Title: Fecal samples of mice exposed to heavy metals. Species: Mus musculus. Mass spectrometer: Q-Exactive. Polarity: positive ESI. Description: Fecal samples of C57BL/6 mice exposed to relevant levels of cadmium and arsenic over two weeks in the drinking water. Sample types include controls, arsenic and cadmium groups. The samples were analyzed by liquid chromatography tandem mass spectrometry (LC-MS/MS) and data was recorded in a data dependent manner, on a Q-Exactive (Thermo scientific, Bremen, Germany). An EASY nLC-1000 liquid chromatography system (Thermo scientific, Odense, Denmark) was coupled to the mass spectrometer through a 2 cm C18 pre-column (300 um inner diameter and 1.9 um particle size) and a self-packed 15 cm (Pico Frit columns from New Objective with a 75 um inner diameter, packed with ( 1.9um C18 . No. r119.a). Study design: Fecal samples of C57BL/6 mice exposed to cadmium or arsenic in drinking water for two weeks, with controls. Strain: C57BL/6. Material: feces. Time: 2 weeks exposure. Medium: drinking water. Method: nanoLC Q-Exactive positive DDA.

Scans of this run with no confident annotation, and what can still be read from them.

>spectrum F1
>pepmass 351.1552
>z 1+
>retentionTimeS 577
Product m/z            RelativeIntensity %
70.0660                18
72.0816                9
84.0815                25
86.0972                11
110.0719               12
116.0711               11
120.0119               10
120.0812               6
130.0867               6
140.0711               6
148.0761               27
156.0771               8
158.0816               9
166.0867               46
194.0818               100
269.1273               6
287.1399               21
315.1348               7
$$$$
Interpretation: Likely formula C17H22N2O6 ([M+H]+, ion C17H23N2O6+).
Fragment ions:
70.0660 C4H8N+
72.0816 C4H10N+
84.0815 C5H10N+
86.0972 C5H12N+
116.0711 C5H10NO2+
120.0812 C8H10N+
130.0867 C6H12NO2+
140.0711 C7H10NO2+
148.0761 C9H10NO+
158.0816 C7H12NO3+
166.0867 C9H12NO2+
194.0818 C10H12NO3+
287.1399 C16H19N2O3+ (loss of CH2O2 + H2O)
315.1348 C17H19N2O4+ (loss of 2 H2O)

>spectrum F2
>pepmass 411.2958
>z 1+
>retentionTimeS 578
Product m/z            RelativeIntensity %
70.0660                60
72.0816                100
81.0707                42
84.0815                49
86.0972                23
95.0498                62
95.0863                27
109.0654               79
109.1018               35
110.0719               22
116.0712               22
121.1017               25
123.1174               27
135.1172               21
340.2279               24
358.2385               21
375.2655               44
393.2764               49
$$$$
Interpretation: Low-mass fragments fit 135.1172 C10H15+, 123.1174 C9H15+, 121.1017 C9H13+, 116.0712 C5H10NO2+, 110.0719 C5H8N3+, 109.1018 C8H13+, 109.0654 C7H9O+, 95.0863 C7H11+, 95.0498 C6H7O+, 86.0972 C5H12N+, 84.0815 C5H10N+, 81.0707 C6H9+, 72.0816 C4H10N+, 70.0660 C4H8N+.

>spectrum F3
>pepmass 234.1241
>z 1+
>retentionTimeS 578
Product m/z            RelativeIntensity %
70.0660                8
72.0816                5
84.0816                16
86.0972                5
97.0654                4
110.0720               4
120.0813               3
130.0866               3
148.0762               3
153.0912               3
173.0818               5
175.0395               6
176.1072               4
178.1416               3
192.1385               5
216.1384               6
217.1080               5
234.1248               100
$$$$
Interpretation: Tentative composition C12H16N3O2+. Possibly formed in the source.
Fragment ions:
70.0660 C4H8N+
72.0816 C4H10N+
84.0816 C5H10N+
86.0972 C5H12N+
97.0654 C6H9O+
110.0720 C5H8N3+
120.0813 C8H10N+
130.0866 C6H12NO2+
148.0762 C9H10NO+ (loss of C3H6N2O)
153.0912 C9H13O2+ (loss of C3H3N3)
176.1072 C11H14NO+ (loss of CH2N2O)
234.1248 C12H16N3O2+ precursor

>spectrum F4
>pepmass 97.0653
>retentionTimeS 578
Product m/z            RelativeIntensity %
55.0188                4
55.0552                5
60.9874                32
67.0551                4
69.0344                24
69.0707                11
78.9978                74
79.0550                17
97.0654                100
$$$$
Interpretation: Composition C6H9O+; not identified further. This scan alone may not settle the call.

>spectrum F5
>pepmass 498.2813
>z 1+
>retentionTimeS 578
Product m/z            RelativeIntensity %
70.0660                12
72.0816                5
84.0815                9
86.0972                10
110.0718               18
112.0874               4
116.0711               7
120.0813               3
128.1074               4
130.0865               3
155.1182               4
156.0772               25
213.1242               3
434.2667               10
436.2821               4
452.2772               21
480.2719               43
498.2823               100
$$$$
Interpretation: Mass differences fit H2O to 480.2719, CH2O2 to 452.2772, CH2O2 + H2O to 434.2667. Ranked ion formulas (unconfirmed): C24H40N3O8+ (score 0.87, explains 97%). If right, neutral C24H39N3O8, [M+H]+. Under C24H40N3O8+: main product ions: 480.2719 C24H38N3O7+, 452.2772 C23H38N3O6+, 436.2821 C23H38N3O5+, 434.2667 C23H36N3O5+, 213.1242 C10H17N2O3+, 156.0772 C6H10N3O2+, 155.1182 C8H15N2O+, 130.0865 C6H12NO2+, 128.1074 C7H14NO+, 120.0813 C8H10N+, 116.0711 C5H10NO2+, 112.0874 C5H10N3+, 110.0718 C5H8N3+, 86.0972 C5H12N+, 84.0815 C5H10N+, 72.0816 C4H10N+, 70.0660 C4H8N+.

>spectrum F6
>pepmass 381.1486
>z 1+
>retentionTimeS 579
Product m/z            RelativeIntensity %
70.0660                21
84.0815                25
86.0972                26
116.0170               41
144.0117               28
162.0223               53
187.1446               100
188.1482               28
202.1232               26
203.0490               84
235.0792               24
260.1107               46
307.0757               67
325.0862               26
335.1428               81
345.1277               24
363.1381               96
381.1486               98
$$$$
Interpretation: Likely formula C18H24N2O5S ([M+H]+, ion C18H25N2O5S+).
Fragment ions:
70.0660 C4H8N+
84.0815 C5H10N+
86.0972 C5H12N+
116.0170 C4H6NOS+
144.0117 C5H6NO2S+
162.0223 C5H8NO3S+
187.1446 C9H19N2O2+
202.1232 C13H16NO+
203.0490 C7H11N2O3S+
235.0792 C13H15O2S+
260.1107 C15H18NOS+
307.0757 C14H15N2O4S+ (loss of C4H10O)
325.0862 C14H17N2O5S+ (loss of C4H8)
335.1428 C17H23N2O3S+ (loss of CH2O2)
345.1277 C18H21N2O3S+ (loss of 2 H2O)
363.1381 C18H23N2O4S+ (loss of H2O)
381.1486 C18H25N2O5S+ precursor

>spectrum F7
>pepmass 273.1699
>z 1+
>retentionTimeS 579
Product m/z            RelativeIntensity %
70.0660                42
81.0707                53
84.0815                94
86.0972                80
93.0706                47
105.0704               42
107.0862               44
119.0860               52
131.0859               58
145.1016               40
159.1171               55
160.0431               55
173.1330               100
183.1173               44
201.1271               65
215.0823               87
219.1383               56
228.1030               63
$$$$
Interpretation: Mass differences fit 3 H2O to 219.1383. Low-mass fragments fit 107.0862 C8H11+, 93.0706 C7H9+, 86.0972 C5H12N+, 84.0815 C5H10N+, 81.0707 C6H9+, 70.0660 C4H8N+.

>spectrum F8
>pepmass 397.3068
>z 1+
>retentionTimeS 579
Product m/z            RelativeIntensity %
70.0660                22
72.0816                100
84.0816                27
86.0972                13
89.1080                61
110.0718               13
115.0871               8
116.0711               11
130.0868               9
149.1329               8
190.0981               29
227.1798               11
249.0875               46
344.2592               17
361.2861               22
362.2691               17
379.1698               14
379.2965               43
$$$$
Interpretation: Likely formula C22H40N2O4 ([M+H]+, ion C22H41N2O4+).
Fragment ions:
70.0660 C4H8N+
72.0816 C4H10N+
84.0816 C5H10N+
86.0972 C5H12N+
89.1080 C4H13N2+
115.0871 C5H11N2O+
116.0711 C5H10NO2+
130.0868 C6H12NO2+
149.1329 C11H17+
344.2592 C22H34NO2+ (loss of 2 H2O + NH3)
361.2861 C22H37N2O2+ (loss of 2 H2O)
362.2691 C22H36NO3+ (loss of H2O + NH3)
379.2965 C22H39N2O3+ (loss of H2O)
